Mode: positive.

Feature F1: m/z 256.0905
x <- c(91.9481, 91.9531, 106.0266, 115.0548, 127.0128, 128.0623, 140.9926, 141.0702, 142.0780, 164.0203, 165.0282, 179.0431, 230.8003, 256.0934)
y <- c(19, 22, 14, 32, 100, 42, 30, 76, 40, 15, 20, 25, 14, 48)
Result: Best ion formula, uncertain: C13H17ClNO2+. What was isolated is the M+2 isotope of that ion. RT 5.9 min. CE 53.

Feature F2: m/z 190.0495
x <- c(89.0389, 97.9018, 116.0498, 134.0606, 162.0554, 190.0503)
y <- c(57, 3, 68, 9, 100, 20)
annotation <- c("C7H5+", NA, "C8H6N+", "C8H8NO+", "C9H8NO2+", "C10H8NO3+ precursor")
Result: Likely Kynurenic acid, O=C(O)c1cc(=O)c2ccccc2[nH]1 (C10H7NO3, [M+H]+). Confidence 0.81. RT 5.9 min. CE 53.
Candidates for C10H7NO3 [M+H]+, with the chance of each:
  Kynurenic acid, O=C(O)c1cc(=O)c2ccccc2[nH]1, p=81%
  8-hydroxy-2-quinolinecarboxylic acid, O=C(O)c1ccc2cccc(O)c2n1, p=3%
  none of these, p=16%

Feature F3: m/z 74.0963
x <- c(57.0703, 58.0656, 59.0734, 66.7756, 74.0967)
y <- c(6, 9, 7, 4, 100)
annotation <- c("C4H9+", "C3H8N+", NA, NA, "C4H12N+ precursor")
Result: Ion formula C4H12N+; adduct and structure open. Class: Organonitrogen compounds. Confidence 1.00. RT 5.9 min. CE 53.
Candidates, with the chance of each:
  Tetramethylammonium, C[N+](C)(C)C as [M]+, p=30%
  N,N-Dimethylethylamine, CCN(C)C as [M+H]+, p=9%
  none of these, p=61%

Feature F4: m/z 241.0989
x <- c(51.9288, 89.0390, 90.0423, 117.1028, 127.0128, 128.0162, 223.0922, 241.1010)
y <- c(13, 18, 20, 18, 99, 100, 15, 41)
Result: Unknown. RT 5.9 min. CE 53.

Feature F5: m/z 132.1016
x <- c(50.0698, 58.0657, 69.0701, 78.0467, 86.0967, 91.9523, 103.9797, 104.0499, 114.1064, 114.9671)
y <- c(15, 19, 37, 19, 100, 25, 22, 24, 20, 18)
annotation <- c(NA, "C3H8N+", "C5H9+", "C6H6+•", "C5H12N+", NA, NA, NA, NA, NA)
Result: Ion C6H14NO2+, likely [M+H]+ of C6H13NO2; structure open. Class: Carboxylic acids and derivatives. Confidence 0.71. RT 6.0 min. CE 53.
Candidates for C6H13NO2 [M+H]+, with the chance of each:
  Isoleucine, CCC(C)C(N)C(=O)O, p=18%
  Leucine, CC(C)CC(N)C(=O)O, p=6%
  none of these, p=76%

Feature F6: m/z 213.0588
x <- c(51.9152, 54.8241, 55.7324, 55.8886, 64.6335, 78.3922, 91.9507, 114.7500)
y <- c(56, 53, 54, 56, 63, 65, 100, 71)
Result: Best ion formula, uncertain: C5H10N4NaO4+. This ion alone may not settle the call. Some main peaks are unassigned, so the spectrum may be mixed. RT 5.9 min. CE 53.

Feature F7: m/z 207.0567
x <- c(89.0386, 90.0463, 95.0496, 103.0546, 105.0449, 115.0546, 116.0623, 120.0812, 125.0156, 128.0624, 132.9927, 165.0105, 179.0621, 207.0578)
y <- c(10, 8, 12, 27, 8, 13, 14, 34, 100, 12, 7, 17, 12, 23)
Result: Losses from the precursor: CO to 179.0621, C3H6 to 165.0105. RT 6.0 min. CE 53.

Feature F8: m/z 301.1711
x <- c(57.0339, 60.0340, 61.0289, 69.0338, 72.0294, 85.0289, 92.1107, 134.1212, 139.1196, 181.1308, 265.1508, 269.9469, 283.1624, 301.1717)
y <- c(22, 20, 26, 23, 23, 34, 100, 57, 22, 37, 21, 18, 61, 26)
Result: Losses from the precursor: H2O to 283.1624, 2 H2O to 265.1508, C6H10O5 to 139.1196. RT 6.1 min. CE 53.

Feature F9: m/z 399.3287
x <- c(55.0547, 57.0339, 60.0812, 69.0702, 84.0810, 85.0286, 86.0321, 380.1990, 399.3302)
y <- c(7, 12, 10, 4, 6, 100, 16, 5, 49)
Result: Ion formula C23H44NO4+; adduct and structure open. Class: Fatty Acyls. What was isolated is the M+1 isotope of that ion. Confidence 0.96. RT 5.9 min. CE 53.

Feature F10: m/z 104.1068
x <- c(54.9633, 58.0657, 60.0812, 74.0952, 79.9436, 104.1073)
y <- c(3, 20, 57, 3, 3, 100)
annotation <- c(NA, "C3H8N+ dimethyliminium", "C3H10N+ protonated trimethylamine", NA, NA, "C5H14NO+ precursor")
Result: Likely Choline, C[N+](C)(C)CCO (C5H14NO, [M]+). Class: Organonitrogen compounds. This scan alone may not settle the call. Confidence 0.86. RT 6.0 min. CE 53.
Candidates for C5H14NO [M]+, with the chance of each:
  Choline, C[N+](C)(C)CCO, p=86%
  none of these, p=14%

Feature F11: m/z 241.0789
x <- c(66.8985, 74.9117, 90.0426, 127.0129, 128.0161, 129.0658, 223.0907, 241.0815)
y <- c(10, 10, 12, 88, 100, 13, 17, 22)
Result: Ion formula C8H14N2NaO5+; adduct and structure open. This ion alone may not settle the call. RT 6.1 min. CE 53.

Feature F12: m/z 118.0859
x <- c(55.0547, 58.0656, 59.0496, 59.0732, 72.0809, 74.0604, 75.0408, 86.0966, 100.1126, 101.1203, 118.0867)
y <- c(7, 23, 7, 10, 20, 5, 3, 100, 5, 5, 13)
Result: Ion formula C5H12NO2+; adduct and structure open. The spectrum may be mixed. RT 6.0 min. CE 53.

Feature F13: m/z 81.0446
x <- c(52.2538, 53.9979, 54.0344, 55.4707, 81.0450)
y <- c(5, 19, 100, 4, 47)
annotation <- c(NA, NA, "C3H4N+", NA, "C4H5N2+ precursor")
Result: Ion C4H5N2+, likely [M+H]+ of C4H4N2; structure open. Confidence 0.88. RT 6.1 min. CE 53.
Candidates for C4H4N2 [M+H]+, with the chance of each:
  Pyrimidine, c1cncnc1, p=29%
  Pyridazine, c1ccnnc1, p=7%
  Pyrazine, c1cnccn1, p=7%
  none of these, p=57%

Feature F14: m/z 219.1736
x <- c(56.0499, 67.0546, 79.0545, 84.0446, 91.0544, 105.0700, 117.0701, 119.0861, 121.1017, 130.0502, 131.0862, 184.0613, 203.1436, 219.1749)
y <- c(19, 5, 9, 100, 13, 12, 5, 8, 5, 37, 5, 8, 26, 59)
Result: Ion formula C15H23O+; adduct and structure open. Some main peaks are unassigned, so the spectrum may be mixed. The spectrum may be mixed. RT 6.0 min. CE 53.

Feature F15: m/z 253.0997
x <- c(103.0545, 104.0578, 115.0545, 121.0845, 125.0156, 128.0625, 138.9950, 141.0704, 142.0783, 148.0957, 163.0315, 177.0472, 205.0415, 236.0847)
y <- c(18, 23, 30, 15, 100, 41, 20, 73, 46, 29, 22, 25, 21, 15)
annotation <- c("C8H7+", NA, "C9H7+", NA, NA, "C10H8+•", NA, "C11H9+", "C11H10+•", NA, NA, NA, NA, NA)
Result: Ion C12H17N2O2S+, likely [M+H]+ of C12H16N2O2S; structure open. Class: Benzene and substituted derivatives. This scan alone may not settle the call. Confidence 0.89. RT 5.9 min. CE 53.

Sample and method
Source: Rattus norvegicus
Mass spectrometer: Thermo Q Exactive Orbitrap
Sample metadata: time: 3 weeks treatment; dose: 15 mg/kg/day; treatment: fluoxetine; material: serum; health: control (group housed); chromatography: HILIC; SeQuant ZIC-HILIC (150 x 2.1mm,5um)
Study: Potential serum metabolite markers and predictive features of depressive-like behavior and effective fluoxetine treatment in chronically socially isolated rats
